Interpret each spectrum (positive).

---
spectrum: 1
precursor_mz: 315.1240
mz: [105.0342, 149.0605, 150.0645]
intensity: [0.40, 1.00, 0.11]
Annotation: Tentatively Diethylene glycol dibenzoate, O=C(OCCOCCOC(=O)c1ccccc1)c1ccccc1 (C18H18O5, [M+H]+). tR 1.1 min.
Possible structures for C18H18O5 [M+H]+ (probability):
Diethylene glycol dibenzoate, O=C(OCCOCCOC(=O)c1ccccc1)c1ccccc1 0.56
none of these 0.44
Fragment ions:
149.0605 = C9H9O2+
105.0342 = C7H5O+

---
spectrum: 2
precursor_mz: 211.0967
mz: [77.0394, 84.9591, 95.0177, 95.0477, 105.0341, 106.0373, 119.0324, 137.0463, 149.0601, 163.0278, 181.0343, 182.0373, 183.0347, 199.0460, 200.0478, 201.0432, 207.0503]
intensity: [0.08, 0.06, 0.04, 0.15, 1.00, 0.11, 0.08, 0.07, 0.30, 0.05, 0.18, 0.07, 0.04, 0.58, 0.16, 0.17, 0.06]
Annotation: [M+H]+ of C11H14O4, probably 2-(2-Hydroxyethoxy)ethyl benzoate, O=C(OCCOCCO)c1ccccc1. tR 0.2 min.

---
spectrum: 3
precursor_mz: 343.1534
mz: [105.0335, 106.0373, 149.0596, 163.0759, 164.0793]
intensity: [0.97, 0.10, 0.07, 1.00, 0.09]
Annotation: Tentatively Di(propylene glycol) dibenzoate, CC(COCC(C)OC(=O)c1ccccc1)OC(=O)c1ccccc1 (C20H22O5, [M+H]+). Likely class: Benzene and substituted derivatives. tR 0.1 min.
Possible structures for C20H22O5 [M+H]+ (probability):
Di(propylene glycol) dibenzoate, CC(COCC(C)OC(=O)c1ccccc1)OC(=O)c1ccccc1 0.61
2-(2-benzoyloxypropoxy)propyl benzoate, CC(COC(=O)c1ccccc1)OCC(C)OC(=O)c1ccccc1 0.11
3-(3-benzoyloxypropoxy)propyl benzoate, O=C(OCCCOCCCOC(=O)c1ccccc1)c1ccccc1 0.10
2-(1-benzoyloxypropan-2-yloxy)propyl benzoate, CC(COC(=O)c1ccccc1)OC(C)COC(=O)c1ccccc1 0.09
none of these 0.09
Fragment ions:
163.0759 = C10H11O2+
149.0596 = C9H9O2+
105.0335 = C7H5O+

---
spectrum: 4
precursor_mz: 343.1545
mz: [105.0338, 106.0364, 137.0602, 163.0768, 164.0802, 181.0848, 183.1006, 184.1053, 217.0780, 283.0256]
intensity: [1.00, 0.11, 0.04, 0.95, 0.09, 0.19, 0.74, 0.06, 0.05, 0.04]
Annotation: [M+H]+ of C20H22O5; a weak lead is Di(propylene glycol) dibenzoate, CC(COCC(C)OC(=O)c1ccccc1)OC(=O)c1ccccc1 or something close to it. tR 1.1 min.
Possible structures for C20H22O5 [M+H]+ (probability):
Di(propylene glycol) dibenzoate, CC(COCC(C)OC(=O)c1ccccc1)OC(=O)c1ccccc1 0.31
2-(2-benzoyloxypropoxy)propyl benzoate, CC(COC(=O)c1ccccc1)OCC(C)OC(=O)c1ccccc1 0.20
3-(3-benzoyloxypropoxy)propyl benzoate, O=C(OCCCOCCCOC(=O)c1ccccc1)c1ccccc1 0.10
3-(2-benzoyloxypropoxy)propyl benzoate, CC(COCCCOC(=O)c1ccccc1)OC(=O)c1ccccc1 0.04
none of these 0.35
Fragment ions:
183.1006 = C10H15O3+
163.0768 = C10H11O2+
137.0602 = C8H9O2+
105.0338 = C7H5O+

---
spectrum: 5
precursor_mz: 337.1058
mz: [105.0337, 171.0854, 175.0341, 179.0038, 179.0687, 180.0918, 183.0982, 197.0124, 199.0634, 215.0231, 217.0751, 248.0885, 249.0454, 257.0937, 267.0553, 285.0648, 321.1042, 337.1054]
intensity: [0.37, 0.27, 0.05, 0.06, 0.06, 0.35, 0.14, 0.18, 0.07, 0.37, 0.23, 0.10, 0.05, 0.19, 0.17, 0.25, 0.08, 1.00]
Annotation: Tentative composition C18H18NaO5+. This scan alone may not settle the call. tR 1.0 min.

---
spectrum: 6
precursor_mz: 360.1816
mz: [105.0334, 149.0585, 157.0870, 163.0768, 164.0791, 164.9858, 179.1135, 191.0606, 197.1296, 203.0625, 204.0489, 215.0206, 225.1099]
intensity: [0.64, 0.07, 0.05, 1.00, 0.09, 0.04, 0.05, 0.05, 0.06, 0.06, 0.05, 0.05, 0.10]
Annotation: Tentatively Di(propylene glycol) dibenzoate, CC(COCC(C)OC(=O)c1ccccc1)OC(=O)c1ccccc1 (C20H22O5, [M+NH4]+). Likely class: Benzene and substituted derivatives. tR 0.8 min.
Possible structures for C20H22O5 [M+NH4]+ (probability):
Di(propylene glycol) dibenzoate, CC(COCC(C)OC(=O)c1ccccc1)OC(=O)c1ccccc1 0.61
2-(2-benzoyloxypropoxy)propyl benzoate, CC(COC(=O)c1ccccc1)OCC(C)OC(=O)c1ccccc1 0.14
2-(1-benzoyloxypropan-2-yloxy)propyl benzoate, CC(COC(=O)c1ccccc1)OC(C)COC(=O)c1ccccc1 0.06
3-(3-benzoyloxypropoxy)propyl benzoate, O=C(OCCCOCCCOC(=O)c1ccccc1)c1ccccc1 0.04
none of these 0.15
Fragment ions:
163.0768 = C10H11O2+
157.0870 = C8H13O3+
105.0334 = C7H5O+

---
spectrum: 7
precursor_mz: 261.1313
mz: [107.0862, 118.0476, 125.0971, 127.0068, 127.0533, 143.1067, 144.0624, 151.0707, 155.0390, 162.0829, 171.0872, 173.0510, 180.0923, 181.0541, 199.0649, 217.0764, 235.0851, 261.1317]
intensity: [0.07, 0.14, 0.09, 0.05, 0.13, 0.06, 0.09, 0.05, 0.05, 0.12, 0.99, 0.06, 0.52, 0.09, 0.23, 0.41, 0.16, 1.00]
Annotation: Tentative composition C10H22NaO6+. This ion alone may not settle the call. tR 1.0 min.

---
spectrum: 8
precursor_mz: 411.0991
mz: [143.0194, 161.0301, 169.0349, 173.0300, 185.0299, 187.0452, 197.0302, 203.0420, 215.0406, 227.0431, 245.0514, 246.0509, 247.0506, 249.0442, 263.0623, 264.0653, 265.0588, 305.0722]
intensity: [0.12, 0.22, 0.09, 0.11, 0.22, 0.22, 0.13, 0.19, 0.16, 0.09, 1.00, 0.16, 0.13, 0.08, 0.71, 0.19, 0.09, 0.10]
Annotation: Formula candidates: C15H25O9P2+ (score 0.32, explains 100%). tR 0.2 min.

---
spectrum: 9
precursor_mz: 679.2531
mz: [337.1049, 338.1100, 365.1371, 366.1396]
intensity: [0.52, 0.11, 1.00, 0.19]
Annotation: Formula candidates: C40H39O10+ (score 0.17, explains 96%). tR 0.9 min.

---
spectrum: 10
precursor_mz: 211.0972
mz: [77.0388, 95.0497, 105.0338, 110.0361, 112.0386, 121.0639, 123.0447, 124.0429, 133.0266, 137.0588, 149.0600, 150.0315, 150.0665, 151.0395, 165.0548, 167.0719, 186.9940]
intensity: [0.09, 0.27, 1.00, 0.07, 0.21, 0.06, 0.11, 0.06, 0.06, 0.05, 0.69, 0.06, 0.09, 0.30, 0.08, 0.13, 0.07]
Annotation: [M+H]+ of C11H14O4; a weak lead is 2-(2-Hydroxyethoxy)ethyl benzoate, O=C(OCCOCCO)c1ccccc1 or something close to it. Likely class: Benzene and substituted derivatives. tR 0.9 min.
Possible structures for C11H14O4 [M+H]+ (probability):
2-(2-Hydroxyethoxy)ethyl benzoate, O=C(OCCOCCO)c1ccccc1 0.39
none of these 0.61
Fragment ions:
167.0719 = C9H11O3+ loss of C2H4O
165.0548 = C9H9O3+ loss of C2H6O
151.0395 = C8H7O3+ loss of C3H8O
149.0600 = C9H9O2+ loss of C2H6O2
137.0588 = C8H9O2+ loss of C3H6O2
123.0447 = C7H7O2+ loss of C4H8O2
121.0639 = C8H9O+ loss of C3H6O3
105.0338 = C7H5O+
95.0497 = C6H7O+
77.0388 = C6H5+

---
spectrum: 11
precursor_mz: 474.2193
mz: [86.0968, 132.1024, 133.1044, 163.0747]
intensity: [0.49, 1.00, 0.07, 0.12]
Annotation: Tentative composition C18H36NO13+. This ion alone may not settle the call. tR 0.4 min.
Fragment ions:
163.0747 = C10H11O2+
132.1024 = C6H14NO2+
86.0968 = C5H12N+

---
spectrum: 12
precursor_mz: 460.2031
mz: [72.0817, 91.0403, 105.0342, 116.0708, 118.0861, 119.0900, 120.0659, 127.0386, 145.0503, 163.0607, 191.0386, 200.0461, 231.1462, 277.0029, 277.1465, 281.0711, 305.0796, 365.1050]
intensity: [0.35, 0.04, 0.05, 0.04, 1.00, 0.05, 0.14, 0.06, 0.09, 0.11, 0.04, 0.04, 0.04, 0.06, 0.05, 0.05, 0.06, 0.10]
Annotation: Tentative composition C17H34NO13+. This scan alone may not settle the call. tR 0.3 min.
Fragment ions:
277.1465 = C16H21O4+
277.0029 = C5H9O13+
163.0607 = C6H11O5+
145.0503 = C6H9O4+
127.0386 = C6H7O3+
105.0342 = C7H5O+
91.0403 = C3H7O3+

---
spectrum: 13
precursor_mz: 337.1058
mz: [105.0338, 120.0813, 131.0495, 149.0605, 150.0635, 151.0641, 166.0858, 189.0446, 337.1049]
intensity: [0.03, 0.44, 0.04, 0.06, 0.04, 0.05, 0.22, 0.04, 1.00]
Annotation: Formula candidates: C15H17N2O7+ (score 0.15, explains 100%). tR 0.6 min.

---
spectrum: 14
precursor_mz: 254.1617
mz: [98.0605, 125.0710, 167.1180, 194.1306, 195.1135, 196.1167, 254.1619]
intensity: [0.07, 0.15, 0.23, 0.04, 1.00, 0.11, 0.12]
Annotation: [M+H]+ of C11H19N5O2; a weak lead is Verpacamide A, NC(N)=NCCCC1NC(=O)C2CCCN2C1=O or something close to it. Likely class: Carboxylic acids and derivatives. tR 0.5 min.
Possible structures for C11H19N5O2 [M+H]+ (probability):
Verpacamide A, NC(N)=NCCCC1NC(=O)C2CCCN2C1=O 0.58
none of these 0.42
Fragment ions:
254.1619 = precursor
195.1135 = C10H15N2O2+ loss of CH5N3
194.1306 = C10H16N3O+ loss of CH4N2O
167.1180 = C9H15N2O+ loss of C2H5N3O
125.0710 = C6H9N2O+
98.0605 = C5H8NO+

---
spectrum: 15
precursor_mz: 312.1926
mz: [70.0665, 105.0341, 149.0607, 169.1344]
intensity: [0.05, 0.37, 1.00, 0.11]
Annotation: [M+H]+ of C15H25N3O4; probably Val-pro-pro, CC(C)C(N)C(=O)N1CCCC1C(=O)N1CCCC1C(=O)O or a near isomer. This scan alone may not settle the call. tR 1.0 min.
Possible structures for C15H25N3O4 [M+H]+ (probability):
Val-pro-pro, CC(C)C(N)C(=O)N1CCCC1C(=O)N1CCCC1C(=O)O 0.72
none of these 0.28
Fragment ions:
169.1344 = C9H17N2O+
149.0607 = C9H9O2+
105.0341 = C7H5O+
70.0665 = C4H8N+

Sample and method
Source: Homo sapiens
Mass spectrometer: maXis
Preparation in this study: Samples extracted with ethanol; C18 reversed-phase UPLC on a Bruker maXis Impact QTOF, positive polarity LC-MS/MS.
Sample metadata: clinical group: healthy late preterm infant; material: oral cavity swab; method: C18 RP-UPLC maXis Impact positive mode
